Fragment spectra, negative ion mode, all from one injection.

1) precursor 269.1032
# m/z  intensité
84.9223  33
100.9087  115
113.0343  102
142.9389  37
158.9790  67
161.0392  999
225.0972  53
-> Ranked ion formulas (unconfirmed): C13H17O6- 0.57. The first would be C13H18O6 as [M-H]-. It comes off at 2290 s. Energy setting: 35.

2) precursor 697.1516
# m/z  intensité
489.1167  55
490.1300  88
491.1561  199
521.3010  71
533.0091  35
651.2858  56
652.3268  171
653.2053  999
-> Tentative composition C30H31O19-. What was isolated is the M+2 isotope of that ion. It comes off at 2305 s. Energy setting: 35.

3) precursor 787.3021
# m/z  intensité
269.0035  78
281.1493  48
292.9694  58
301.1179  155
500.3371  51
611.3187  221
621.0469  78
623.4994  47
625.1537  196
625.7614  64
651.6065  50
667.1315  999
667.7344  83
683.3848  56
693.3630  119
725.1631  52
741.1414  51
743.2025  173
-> Tentative composition C34H52NaO19-. This ion alone may not settle the call. Much of the strong signal is not assigned to this ion. It comes off at 2324 s. Energy setting: 35.

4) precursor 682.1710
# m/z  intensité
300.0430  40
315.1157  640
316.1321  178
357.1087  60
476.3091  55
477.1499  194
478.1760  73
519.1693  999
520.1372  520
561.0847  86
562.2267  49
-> Tentative composition C30H33O18-. What was isolated is the M+1 isotope of that ion. It comes off at 2333 s. Energy setting: 35.

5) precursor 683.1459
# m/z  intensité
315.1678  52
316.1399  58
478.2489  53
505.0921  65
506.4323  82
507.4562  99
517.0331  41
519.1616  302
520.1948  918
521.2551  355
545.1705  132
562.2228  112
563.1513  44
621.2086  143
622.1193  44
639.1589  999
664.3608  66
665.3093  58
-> Tentative composition C29H31O19-. Much of the strong signal is not assigned to this ion. It comes off at 2356 s. Energy setting: 35.

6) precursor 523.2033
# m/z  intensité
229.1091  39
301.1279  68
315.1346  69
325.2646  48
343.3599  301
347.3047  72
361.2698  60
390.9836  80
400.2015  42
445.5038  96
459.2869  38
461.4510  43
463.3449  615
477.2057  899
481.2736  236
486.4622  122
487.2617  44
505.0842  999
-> Tentative composition C22H35O14-. Much of the strong signal is not assigned to this ion. It comes off at 2362 s. Energy setting: 35.

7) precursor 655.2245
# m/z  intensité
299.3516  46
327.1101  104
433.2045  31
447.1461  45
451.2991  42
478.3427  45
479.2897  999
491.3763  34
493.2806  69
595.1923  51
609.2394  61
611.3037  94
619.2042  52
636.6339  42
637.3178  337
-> Tentative composition C30H39O16-. A better scan would help confirm this. Much of the strong signal is not assigned to this ion. It comes off at 2365 s. Energy setting: 35.

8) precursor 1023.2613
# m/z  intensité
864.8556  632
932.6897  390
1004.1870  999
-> Tentative composition C45H51O27-. Much of the strong signal is not assigned to this ion. It comes off at 2375 s. Energy setting: 35.

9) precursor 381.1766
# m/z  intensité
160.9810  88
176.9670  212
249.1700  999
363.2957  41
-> Ranked ion formulas (unconfirmed): C16H29O10- 0.85. The first would be C16H30O10 as [M-H]-. If C16H29O10-: fragments: 249.1700 C12H25O5-, 176.9670 C4HO8-. It comes off at 2427 s. Energy setting: 35.

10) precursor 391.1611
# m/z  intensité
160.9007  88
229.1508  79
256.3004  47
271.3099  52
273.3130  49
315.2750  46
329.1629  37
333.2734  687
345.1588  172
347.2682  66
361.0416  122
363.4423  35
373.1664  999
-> Tentative composition C17H27O10-. Much of the strong signal is not assigned to this ion. It comes off at 2438 s. Energy setting: 35.

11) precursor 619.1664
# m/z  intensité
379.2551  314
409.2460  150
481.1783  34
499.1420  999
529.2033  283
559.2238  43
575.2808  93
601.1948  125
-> Tentative composition C29H31O15-. This ion alone may not settle the call. It comes off at 2441 s. Energy setting: 35.

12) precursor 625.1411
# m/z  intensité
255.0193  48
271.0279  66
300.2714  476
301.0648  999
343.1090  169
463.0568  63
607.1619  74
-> Tentative composition C27H29O17-. It comes off at 2441 s. Energy setting: 35.

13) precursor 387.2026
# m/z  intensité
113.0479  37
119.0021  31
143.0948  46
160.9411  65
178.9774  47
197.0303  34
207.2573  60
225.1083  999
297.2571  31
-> Tentative composition C19H31O8-. This ion alone may not settle the call. Much of the strong signal is not assigned to this ion. It comes off at 2460 s. Energy setting: 35.

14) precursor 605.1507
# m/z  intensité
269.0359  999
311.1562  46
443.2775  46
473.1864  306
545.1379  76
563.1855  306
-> Tentative composition C28H29O15-. A better scan would help confirm this. Much of the strong signal is not assigned to this ion. It comes off at 2470 s. Energy setting: 35.

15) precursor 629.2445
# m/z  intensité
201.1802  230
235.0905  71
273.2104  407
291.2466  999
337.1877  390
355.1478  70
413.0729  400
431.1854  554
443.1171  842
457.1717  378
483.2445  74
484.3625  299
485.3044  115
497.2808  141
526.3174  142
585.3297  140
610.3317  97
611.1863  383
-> Tentative composition C29H41O15-. A better scan would help confirm this. Much of the strong signal is not assigned to this ion. It comes off at 2475 s. Energy setting: 35.

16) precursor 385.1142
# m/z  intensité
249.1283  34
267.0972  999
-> Tentative composition C17H21O10-. This ion alone may not settle the call. Much of the strong signal is not assigned to this ion. It comes off at 2483 s. Energy setting: 35.

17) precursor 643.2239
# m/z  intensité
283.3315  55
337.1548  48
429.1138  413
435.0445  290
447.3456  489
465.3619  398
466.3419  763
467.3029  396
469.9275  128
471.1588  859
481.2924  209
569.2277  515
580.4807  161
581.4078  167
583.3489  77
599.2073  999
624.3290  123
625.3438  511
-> Tentative composition C29H39O16-. A better scan would help confirm this. Much of the strong signal is not assigned to this ion. It comes off at 2496 s. Energy setting: 35.

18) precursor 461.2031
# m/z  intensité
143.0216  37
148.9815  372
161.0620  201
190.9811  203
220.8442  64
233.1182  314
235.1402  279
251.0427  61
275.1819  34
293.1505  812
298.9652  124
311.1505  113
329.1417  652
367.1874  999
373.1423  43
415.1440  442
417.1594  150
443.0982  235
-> Ranked ion formulas (unconfirmed): C23H30FN4O3S- 0.19. It comes off at 2522 s. Energy setting: 35.

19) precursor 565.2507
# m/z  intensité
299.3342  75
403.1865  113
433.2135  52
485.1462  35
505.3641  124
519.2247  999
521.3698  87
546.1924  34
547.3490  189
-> Tentative composition C25H41O14-. A better scan would help confirm this. Much of the strong signal is not assigned to this ion. It comes off at 2536 s. Energy setting: 35.

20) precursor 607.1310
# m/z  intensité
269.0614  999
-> Tentative composition C27H27O16-. It comes off at 2571 s. Energy setting: 35.

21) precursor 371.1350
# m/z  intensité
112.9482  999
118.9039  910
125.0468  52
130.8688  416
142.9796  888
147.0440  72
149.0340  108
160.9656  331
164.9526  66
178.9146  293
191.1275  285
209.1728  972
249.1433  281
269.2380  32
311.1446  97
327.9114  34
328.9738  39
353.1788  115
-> Tentative composition C17H23O9-. A better scan would help confirm this. Much of the strong signal is not assigned to this ion. It comes off at 2584 s. Energy setting: 35.

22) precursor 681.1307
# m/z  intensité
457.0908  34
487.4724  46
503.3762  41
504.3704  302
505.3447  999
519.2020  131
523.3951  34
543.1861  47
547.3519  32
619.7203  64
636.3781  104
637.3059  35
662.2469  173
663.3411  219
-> Tentative composition C29H29O19-. Much of the strong signal is not assigned to this ion. It comes off at 2592 s. Energy setting: 35.

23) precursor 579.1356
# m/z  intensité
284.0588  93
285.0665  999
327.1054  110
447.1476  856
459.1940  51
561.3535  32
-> Ranked ion formulas (unconfirmed): C18H33N2O15P2- 0.10. It comes off at 2605 s. Energy setting: 35.

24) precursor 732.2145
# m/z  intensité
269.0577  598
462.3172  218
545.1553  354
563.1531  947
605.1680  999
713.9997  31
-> Ranked ion formulas (unconfirmed): C26H44N3O17P2- 0.89. The first would be C26H45N3O17P2 as [M-H]-. It comes off at 2620 s. Energy setting: 35.

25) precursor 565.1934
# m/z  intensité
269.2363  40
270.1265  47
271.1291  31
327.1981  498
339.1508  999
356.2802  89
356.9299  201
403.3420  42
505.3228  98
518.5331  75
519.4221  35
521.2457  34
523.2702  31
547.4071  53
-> Ranked ion formulas (unconfirmed): C28H29N4O9- 0.12. It comes off at 2658 s. Energy setting: 35.

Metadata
Listed for the study as a whole: Petroselinum crispum, blank sample
Instrument: LTQ-FT (Thermo Fisher Scientific)
Sample: tissue: shoot; organism: Petroselinum crispum; cultivar: Paramount; treatment: greenhouse grown, 34S labeled
Title: LC-MS analysis of parsley
